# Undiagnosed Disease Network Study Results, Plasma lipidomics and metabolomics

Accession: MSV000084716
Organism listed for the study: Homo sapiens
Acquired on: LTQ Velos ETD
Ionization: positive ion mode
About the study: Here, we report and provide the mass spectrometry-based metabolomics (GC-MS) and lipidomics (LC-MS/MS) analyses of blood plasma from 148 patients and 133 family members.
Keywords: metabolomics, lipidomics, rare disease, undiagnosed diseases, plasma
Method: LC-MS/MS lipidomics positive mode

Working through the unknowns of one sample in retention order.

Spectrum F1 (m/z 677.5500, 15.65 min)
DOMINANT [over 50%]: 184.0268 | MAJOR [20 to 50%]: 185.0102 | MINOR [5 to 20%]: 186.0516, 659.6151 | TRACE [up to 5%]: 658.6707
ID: Likely inorganic or metal-containing ion. This scan alone may not settle the call. (p = 0.76)

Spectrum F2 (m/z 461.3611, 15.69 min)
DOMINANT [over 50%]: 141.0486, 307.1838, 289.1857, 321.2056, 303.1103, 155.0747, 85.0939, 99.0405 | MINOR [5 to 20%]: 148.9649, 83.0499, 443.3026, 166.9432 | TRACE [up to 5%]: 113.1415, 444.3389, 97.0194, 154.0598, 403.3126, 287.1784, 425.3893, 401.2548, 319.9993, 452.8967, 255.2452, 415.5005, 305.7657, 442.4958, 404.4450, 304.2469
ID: Ion formula probably C29H49O4+. This scan alone may not settle the call. Much of the strong signal is not assigned to this ion.

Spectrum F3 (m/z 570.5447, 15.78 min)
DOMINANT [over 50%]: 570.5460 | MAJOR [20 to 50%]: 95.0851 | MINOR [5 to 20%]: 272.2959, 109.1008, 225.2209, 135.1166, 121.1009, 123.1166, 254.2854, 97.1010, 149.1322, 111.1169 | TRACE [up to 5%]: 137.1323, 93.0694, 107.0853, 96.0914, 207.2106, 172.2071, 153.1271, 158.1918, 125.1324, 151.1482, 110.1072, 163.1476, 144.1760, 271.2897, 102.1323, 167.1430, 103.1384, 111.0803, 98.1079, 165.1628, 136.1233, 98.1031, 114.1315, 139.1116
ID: By mass alone: 163.1476 C12H19+, 153.1271 C10H17O+, 151.1482 C11H19+, 149.1322 C11H17+, 137.1323 C10H17+, 135.1166 C10H15+, 125.1324 C9H17+, 123.1166 C9H15+, 121.1009 C9H13+, 111.1169 C8H15+, 109.1008 C8H13+, 107.0853 C8H11+, 97.1010 C7H13+, 95.0851 C7H11+, 93.0694 C7H9+. Formula: undetermined. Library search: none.
